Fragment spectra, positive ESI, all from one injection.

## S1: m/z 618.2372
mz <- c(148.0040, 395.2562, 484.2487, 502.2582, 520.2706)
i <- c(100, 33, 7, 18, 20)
assignment <- c("C2H7NNaO3S+", NA, NA, NA, "C26H43NNaO6S+")
Interpretation: [M+Na]+ of C26H45NO10S2; a weak lead is 3-Sulfocholyltaurine, CC(CCC(=O)NCCS(=O)(=O)O)C1CCC2C3C(O)CC4CC(OS(=O)(=O)O)CCC4(C)C3CC(O)C12C or something close to it. Class: Steroids and steroid derivatives. Confidence 0.52. Retention 5.8 min.
Structure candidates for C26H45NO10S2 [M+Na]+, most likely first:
- 3-Sulfocholyltaurine, CC(CCC(=O)NCCS(=O)(=O)O)C1CCC2C3C(O)CC4CC(OS(=O)(=O)O)CCC4(C)C3CC(O)C12C (0.14)
- CC(CCC(=O)NCCS(=O)(=O)O)C1CCC2C3C(OS(=O)(=O)O)CC4CC(O)CCC4(C)C3CC(O)C12C (0.09)
- CC(CCC(=O)NCCS(=O)(=O)O)C1CCC2C3C(OS(=O)(=O)O)C(O)C4CC(O)CCC4(C)C3CCC12C (0.07)
- something else (0.70)

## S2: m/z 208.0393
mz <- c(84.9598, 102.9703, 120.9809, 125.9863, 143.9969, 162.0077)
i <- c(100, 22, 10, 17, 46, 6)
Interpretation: Likely calcium adduct ion: CaC7H10N3O2+. Confidence 0.80. Retention 5.6 min.

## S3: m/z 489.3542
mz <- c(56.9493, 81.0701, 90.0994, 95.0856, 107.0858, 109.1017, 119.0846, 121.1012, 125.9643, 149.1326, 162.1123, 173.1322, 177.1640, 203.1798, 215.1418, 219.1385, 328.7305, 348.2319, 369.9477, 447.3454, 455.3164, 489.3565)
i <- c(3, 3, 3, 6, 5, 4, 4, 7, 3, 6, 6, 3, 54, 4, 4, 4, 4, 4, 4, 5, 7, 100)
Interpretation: Fragments with one fitting formula: 173.1322 C13H17+, 162.1123 C7H16NO3+, 149.1326 C11H17+, 121.1012 C9H13+, 109.1017 C8H13+, 107.0858 C8H11+, 95.0856 C7H11+, 81.0701 C6H9+. Retention 5.7 min.

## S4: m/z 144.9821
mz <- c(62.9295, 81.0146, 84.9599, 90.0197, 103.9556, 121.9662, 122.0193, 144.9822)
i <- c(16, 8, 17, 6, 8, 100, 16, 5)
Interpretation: Likely inorganic or metal-containing ion. Confidence 0.80. Retention 5.7 min.

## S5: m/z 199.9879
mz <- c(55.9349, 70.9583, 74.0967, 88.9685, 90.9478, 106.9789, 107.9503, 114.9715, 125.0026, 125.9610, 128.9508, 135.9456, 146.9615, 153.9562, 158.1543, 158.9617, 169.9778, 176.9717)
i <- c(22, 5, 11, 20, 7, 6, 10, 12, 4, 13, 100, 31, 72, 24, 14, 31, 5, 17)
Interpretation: Likely inorganic or metal-containing ion. Confidence 0.80. Retention 5.8 min.

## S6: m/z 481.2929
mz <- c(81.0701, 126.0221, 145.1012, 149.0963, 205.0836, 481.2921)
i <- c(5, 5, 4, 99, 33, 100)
assignment <- c("C6H9+", NA, "C11H13+", "C10H13O+", "C10H14NaO3+", "C28H42NaO5+ precursor")
Interpretation: Ion formula probably C28H42NaO5+. This ion alone may not settle the call. Confidence 0.60. Retention 5.8 min.

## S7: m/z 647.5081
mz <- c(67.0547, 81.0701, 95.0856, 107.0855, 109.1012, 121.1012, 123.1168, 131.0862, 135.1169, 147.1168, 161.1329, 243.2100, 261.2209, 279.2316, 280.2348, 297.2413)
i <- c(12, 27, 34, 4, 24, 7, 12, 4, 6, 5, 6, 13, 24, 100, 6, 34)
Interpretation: Fragments with one fitting formula: 161.1329 C12H17+, 147.1168 C11H15+, 135.1169 C10H15+, 123.1168 C9H15+, 121.1012 C9H13+, 109.1012 C8H13+, 95.0856 C7H11+, 81.0701 C6H9+, 67.0547 C5H7+. Retention 5.8 min.

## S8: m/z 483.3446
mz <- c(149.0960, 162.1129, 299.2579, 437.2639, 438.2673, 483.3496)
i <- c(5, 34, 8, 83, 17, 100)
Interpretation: Fragments with one fitting formula: 162.1129 C7H16NO3+, 149.0960 C10H13O+. Retention 5.7 min.

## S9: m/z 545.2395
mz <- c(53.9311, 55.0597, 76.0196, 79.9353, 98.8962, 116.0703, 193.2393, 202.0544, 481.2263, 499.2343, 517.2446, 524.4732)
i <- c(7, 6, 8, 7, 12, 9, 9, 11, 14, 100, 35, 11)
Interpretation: Losses from the precursor: CO to 517.2446, CH2O2 to 499.2343. Fragments with one fitting formula: 116.0703 C5H10NO2+. Retention 5.7 min.

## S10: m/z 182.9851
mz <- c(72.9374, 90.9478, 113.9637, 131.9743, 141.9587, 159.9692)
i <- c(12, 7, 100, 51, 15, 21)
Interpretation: Likely inorganic or metal-containing ion. Confidence 0.80. Retention 5.9 min.

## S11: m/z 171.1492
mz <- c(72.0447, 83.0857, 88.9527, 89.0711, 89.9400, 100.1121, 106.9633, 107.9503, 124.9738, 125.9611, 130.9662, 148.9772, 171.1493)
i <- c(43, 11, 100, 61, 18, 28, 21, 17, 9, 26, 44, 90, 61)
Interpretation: Likely formula C9H18N2O ([M+H]+, ion C9H19N2O+). Much of the strong signal is not assigned to this ion. Retention 5.6 min.

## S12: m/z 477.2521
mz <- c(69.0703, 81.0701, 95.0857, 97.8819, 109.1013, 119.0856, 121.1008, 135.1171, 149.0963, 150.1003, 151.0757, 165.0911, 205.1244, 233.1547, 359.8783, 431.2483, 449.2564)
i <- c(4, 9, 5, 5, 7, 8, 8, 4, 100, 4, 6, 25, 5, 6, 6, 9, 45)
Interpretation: Losses from the precursor: CO to 449.2564. Fragments with one fitting formula: 151.0757 C9H11O2+, 149.0963 C10H13O+, 121.1008 C9H13+, 119.0856 C9H11+, 109.1013 C8H13+, 95.0857 C7H11+, 81.0701 C6H9+. Candidate ion formulas, none certain: C25H38N2O5P+, score 0.25. Retention 5.8 min.

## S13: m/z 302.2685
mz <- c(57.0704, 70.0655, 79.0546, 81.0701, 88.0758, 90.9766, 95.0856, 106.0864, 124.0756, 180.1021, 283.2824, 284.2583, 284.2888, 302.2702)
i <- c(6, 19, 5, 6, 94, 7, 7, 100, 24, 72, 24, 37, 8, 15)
assignment <- c("C4H9+", "C4H8N+", "C6H7+", "C6H9+", "C4H10NO+", NA, "C7H11+", "C4H12NO2+", "C7H10NO+", NA, NA, "C17H34NO2+", NA, "C17H36NO3+ precursor")
Interpretation: Ion formula probably C17H36NO3+. Confidence 0.73. Retention 5.8 min.

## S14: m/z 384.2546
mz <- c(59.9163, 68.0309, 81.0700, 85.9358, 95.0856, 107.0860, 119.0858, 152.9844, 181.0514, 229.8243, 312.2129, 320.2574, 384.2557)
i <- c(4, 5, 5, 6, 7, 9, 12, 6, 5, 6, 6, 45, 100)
assignment <- c(NA, NA, "C6H9+", NA, "C7H11+", "C8H11+", "C9H11+", NA, NA, NA, NA, "C18H35NNaO2+", "C19H39NNaO3S+ precursor")
Interpretation: Likely formula C19H39NO3S ([M+Na]+, ion C19H39NNaO3S+). This ion alone may not settle the call. Confidence 0.84. Retention 5.9 min.

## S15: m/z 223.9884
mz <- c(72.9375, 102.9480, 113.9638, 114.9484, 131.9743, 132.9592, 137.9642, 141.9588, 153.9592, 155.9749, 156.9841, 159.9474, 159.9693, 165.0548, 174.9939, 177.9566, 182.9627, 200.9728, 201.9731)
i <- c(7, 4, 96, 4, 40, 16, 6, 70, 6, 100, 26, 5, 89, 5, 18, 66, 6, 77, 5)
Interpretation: Likely inorganic or metal-containing ion. Confidence 0.80. Retention 5.8 min.

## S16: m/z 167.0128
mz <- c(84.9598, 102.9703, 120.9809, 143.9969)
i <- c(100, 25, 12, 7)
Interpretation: Likely inorganic or metal-containing ion. Confidence 0.80. Retention 5.9 min.
